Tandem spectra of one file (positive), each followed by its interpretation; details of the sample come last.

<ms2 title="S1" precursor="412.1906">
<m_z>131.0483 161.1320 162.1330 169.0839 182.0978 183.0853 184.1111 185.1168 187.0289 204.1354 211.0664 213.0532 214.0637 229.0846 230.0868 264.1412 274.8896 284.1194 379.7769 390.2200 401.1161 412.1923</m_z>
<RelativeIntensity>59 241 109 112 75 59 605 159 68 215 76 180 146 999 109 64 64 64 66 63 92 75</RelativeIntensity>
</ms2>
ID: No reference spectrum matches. Formula: undetermined. Fragments with one fitting formula: 161.1320 C12H17+. It comes off at 7.5 min.

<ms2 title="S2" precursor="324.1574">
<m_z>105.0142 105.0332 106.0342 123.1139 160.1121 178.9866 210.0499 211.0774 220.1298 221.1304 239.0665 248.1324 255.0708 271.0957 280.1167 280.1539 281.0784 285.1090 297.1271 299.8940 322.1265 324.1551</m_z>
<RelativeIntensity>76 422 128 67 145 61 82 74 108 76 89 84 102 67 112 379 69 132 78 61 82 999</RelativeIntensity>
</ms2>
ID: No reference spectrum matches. Formula: undetermined. Fragments with one fitting formula: 160.1121 C11H14N+. It comes off at 4.5 min.

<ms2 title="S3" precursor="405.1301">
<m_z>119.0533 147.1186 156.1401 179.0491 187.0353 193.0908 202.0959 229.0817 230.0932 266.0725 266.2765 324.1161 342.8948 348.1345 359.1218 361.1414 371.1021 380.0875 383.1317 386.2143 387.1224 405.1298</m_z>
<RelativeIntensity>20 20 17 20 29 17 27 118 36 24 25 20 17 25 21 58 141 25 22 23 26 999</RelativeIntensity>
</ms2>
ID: The ion is C22H22NaO6+. Another ion of the same compound would help confirm this. It comes off at 5.7 min.

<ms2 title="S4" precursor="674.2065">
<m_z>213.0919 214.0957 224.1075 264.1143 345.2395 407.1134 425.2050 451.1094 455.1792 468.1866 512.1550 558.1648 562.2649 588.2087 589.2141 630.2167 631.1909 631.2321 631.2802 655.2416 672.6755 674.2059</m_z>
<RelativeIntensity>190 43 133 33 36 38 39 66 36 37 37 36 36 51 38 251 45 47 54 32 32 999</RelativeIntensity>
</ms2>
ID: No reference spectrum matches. Formula: undetermined. Precursor loses CO2 to 630.2167, C3H2O3 to 588.2087, C6H10O5 to 512.1550. It comes off at 2.8 min.

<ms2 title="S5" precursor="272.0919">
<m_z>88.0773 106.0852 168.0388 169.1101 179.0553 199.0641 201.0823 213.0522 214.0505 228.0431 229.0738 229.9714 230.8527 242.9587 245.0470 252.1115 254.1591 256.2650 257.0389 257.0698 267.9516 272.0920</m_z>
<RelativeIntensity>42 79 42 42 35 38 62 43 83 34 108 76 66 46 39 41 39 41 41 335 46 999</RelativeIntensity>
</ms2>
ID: Ion formula probably C15H14NO4+. This scan alone may not settle the call. It comes off at 5.3 min.

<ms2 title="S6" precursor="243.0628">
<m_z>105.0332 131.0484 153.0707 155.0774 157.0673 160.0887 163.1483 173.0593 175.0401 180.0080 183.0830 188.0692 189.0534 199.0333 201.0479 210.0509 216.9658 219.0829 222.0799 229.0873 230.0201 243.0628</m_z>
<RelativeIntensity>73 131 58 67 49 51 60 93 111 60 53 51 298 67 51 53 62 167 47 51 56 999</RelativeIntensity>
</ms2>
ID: Ion formula probably C12H12NaO4+. It comes off at 2.8 min.

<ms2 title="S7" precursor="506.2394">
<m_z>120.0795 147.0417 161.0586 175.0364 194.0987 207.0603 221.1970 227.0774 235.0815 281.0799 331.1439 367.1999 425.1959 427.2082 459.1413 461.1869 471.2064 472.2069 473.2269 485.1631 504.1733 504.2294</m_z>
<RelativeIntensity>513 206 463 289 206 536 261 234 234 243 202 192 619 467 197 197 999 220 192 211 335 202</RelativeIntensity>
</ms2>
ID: Ion formula probably C26H36NO9+. This scan alone may not settle the call. It comes off at 2.7 min.

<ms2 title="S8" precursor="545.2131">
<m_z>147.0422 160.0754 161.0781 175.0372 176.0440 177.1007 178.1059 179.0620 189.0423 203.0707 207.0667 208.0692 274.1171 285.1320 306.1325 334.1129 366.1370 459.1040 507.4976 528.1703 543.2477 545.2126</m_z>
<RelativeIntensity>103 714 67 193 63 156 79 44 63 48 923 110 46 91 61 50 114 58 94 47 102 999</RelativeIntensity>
<label>"" "C10H10NO+" "" "C10H7O3+" "" "C10H13N2O+" "C7H16NO4+" "" "" "C12H11O3+" "" "" "" "C14H21O6+" "C16H20NO5+" "C13H20NO9+" "C14H24NO10+ (C13H9N lost)" "C21H19N2O10+ (C6H14 lost)" "" "" "" "C27H33N2O10+ precursor"</label>
</ms2>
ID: Ion formula probably C27H33N2O10+. Estimated probability 0.79. It comes off at 2.4 min.

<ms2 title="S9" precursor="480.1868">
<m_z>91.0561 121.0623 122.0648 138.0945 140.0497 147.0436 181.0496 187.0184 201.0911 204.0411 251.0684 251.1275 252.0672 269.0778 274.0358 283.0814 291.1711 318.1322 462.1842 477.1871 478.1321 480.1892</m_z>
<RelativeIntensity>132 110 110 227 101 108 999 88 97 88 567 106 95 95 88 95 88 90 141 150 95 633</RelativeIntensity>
<label>"" "" "" "" "C10H6N+" "C9H7O2+" "C9H9O4+" "" "C13H13O2+" "" "C16H11O3+" "C14H19O4+" "C15H10NO3+" "" "C13H8NO6+" "C13H15O7+ (C10H15NO3 lost)" "" "C17H20NO5+ (C6H10O5 lost)" "" "" "" "C23H30NO10+ precursor"</label>
</ms2>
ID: Ion C23H30NO10+, likely [M+H]+ of C23H29NO10; structure open. Likely class: Tannins. This scan alone may not settle the call. Estimated probability 0.90. It comes off at 1.9 min.
Possible structures for C23H29NO10 [M+H]+ (probability): COc1cc(C(=O)OCC2OC(Oc3ccc(CCN)cc3)C(O)C(O)C2O)cc(OC)c1O (in silico): 0.19; something else: 0.81

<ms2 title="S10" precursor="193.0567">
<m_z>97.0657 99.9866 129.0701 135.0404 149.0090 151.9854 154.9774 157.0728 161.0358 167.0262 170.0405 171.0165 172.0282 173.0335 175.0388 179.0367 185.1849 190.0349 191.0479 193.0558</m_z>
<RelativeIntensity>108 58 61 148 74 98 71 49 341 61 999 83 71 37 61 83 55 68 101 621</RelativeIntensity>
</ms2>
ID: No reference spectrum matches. Formula: undetermined. Fragments with one fitting formula: 129.0701 C10H9+. It comes off at 6.9 min.

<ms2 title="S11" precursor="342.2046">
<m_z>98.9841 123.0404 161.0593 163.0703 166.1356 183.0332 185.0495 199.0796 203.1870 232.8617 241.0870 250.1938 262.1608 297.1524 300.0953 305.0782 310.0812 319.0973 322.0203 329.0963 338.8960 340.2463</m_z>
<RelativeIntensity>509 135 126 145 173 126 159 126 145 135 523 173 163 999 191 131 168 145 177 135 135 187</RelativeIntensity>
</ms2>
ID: Ion formula probably C21H28NO3+. This scan alone may not settle the call. Some main peaks are unassigned, so the spectrum may be mixed. It comes off at 7.9 min.

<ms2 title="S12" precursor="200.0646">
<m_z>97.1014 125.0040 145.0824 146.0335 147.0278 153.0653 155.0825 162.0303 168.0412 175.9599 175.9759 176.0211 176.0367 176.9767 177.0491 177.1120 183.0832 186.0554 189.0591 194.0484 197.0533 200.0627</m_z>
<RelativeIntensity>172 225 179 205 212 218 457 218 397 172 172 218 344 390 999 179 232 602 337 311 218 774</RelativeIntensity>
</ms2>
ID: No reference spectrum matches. Formula: undetermined. Precursor loses 3 H2O to 146.0335. It comes off at 6.5 min.

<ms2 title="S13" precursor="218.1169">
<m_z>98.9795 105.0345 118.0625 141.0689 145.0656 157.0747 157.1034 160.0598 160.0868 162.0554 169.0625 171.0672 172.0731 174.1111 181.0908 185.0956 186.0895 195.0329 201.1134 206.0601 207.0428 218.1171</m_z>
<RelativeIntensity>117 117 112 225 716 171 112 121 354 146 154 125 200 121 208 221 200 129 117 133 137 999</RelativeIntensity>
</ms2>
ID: Ion formula probably C13H16NO2+. It comes off at 4.4 min.

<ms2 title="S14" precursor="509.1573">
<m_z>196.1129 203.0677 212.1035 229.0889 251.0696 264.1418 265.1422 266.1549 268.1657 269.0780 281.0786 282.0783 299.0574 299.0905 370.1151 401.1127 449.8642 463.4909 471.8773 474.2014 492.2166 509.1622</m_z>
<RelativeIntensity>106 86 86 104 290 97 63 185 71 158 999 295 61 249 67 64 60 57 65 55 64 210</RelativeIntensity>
<label>"" "C10H12NaO3+" "" "" "" "" "" "" "" "" "" "" "" "" "" "C26H18NaO3+ (C3H8O4 lost)" "" "" "" "" "" ""</label>
</ms2>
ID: Ion formula probably C29H26NaO7+. Another ion of the same compound would help confirm this. Estimated probability 0.76. It comes off at 7.1 min.

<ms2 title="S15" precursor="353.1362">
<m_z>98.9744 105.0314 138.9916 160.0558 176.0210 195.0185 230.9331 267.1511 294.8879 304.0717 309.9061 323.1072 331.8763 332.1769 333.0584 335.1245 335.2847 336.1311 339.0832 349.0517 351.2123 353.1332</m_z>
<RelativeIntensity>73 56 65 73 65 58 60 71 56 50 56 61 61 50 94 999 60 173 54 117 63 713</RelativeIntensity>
<label>"" "C5H6NaO+" "" "" "" "" "" "" "" "" "" "" "" "" "" "C19H20NaO4+ (H2O lost)" "" "" "" "" "" "C19H22NaO5+ precursor"</label>
</ms2>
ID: Ion formula probably C19H22NaO5+. Estimated probability 0.68. It comes off at 6.2 min.

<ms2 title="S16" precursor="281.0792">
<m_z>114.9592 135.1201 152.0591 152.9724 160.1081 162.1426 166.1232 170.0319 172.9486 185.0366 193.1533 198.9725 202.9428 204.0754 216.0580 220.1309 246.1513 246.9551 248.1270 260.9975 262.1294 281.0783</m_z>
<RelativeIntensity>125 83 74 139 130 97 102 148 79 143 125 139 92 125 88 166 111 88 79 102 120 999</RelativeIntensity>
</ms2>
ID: Ion formula probably C15H14NaO4+. Another ion of the same compound would help confirm this. It comes off at 7.6 min.

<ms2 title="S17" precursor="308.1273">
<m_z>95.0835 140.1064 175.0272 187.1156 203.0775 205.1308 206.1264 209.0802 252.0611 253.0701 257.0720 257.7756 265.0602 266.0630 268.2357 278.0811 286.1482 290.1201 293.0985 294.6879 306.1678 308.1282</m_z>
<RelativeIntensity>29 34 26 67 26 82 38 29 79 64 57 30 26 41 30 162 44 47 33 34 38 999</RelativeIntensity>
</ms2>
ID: Ion formula probably C19H18NO3+. It comes off at 7.3 min.

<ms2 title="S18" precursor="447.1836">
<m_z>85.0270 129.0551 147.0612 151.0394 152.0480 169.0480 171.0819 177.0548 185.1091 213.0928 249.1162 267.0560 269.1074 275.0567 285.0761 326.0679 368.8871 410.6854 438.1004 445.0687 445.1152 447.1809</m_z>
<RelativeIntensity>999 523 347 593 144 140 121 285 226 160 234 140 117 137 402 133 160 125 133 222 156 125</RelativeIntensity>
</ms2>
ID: Ion formula probably C20H31O11+. This scan alone may not settle the call. It comes off at 1.9 min.

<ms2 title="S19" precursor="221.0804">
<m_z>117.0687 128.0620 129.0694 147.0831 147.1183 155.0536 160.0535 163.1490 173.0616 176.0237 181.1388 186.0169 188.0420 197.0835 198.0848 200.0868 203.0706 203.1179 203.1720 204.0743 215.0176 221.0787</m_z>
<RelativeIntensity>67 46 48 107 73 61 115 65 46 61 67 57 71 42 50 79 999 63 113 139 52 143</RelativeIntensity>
<label>"C9H9+ (C3H4O4 lost)" "" "C10H9+ (C2H4O4 lost)" "" "" "" "" "" "" "" "" "" "" "" "" "" "C12H11O3+ (H2O lost)" "" "" "" "" "C12H13O4+ precursor"</label>
</ms2>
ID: Ion C12H13O4+, likely [M+H]+ of C12H12O4; structure open. Estimated probability 0.73. It comes off at 2.8 min.

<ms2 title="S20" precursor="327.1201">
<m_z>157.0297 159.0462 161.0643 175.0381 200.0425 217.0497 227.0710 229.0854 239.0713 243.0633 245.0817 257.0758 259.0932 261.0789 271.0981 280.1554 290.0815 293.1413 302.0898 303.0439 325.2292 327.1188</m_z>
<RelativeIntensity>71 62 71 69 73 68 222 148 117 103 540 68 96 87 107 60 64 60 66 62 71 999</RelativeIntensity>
<label>"" "" "" "C10H7O3+ (C9H12O2 lost)" "" "C12H9O4+ (C7H10O lost)" "C14H11O3+ (C5H8O2 lost)" "C14H13O3+ (C5H6O2 lost)" "C15H11O3+ (C4H8O2 lost)" "C14H11O4+ (C5H8O lost)" "C14H13O4+ (C5H6O lost)" "" "" "" "C16H15O4+ (C3H4O lost)" "" "" "" "" "" "" "C19H19O5+ precursor"</label>
</ms2>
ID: Ion formula probably C19H19O5+. This scan alone may not settle the call. Estimated probability 0.73. It comes off at 6.0 min.

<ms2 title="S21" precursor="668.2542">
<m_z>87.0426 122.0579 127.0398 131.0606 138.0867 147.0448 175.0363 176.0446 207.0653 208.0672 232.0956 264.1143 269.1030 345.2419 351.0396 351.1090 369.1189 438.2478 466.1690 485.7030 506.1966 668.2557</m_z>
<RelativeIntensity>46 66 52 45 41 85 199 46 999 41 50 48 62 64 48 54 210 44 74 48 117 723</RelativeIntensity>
<label>"C4H7O2+" "" "C6H7O3+" "" "" "C9H7O2+" "" "" "C11H11O4+" "" "C13H14NO3+" "" "C13H17O6+" "C22H33O3+" "C8H15O15+" "" "C17H21O9+" "C23H36NO7+" "C22H28NO10+" "" "" "C31H42NO15+ precursor"</label>
</ms2>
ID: Ion formula probably C31H42NO15+. Estimated probability 0.79. It comes off at 1.9 min.

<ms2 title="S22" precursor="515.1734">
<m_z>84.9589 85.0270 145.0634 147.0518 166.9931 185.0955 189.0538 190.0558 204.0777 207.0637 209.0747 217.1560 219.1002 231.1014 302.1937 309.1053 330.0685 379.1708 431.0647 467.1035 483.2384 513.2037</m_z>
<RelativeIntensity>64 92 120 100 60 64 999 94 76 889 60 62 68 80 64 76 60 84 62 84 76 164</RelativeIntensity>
<label>"" "C4H5O2+" "C10H9O+" "" "" "C13H13O+" "C11H9O3+" "" "" "C11H11O4+" "" "" "C13H15O3+" "C14H15O3+" "" "" "" "" "" "" "" ""</label>
</ms2>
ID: Ion formula probably C23H31O13+. This scan alone may not settle the call. Estimated probability 0.80. It comes off at 2.0 min.

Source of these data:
Sample origin: Citrus sinensis
MS platform: maXis 4G
Preparation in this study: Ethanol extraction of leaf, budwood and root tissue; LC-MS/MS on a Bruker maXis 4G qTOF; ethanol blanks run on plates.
Disease rating: 5
Material: Roots
Extract: ethanol
Setting: orchard grove
Health: Sick
Genotype: rootstock Swingle
Strain: Hamlin scion
Dataset: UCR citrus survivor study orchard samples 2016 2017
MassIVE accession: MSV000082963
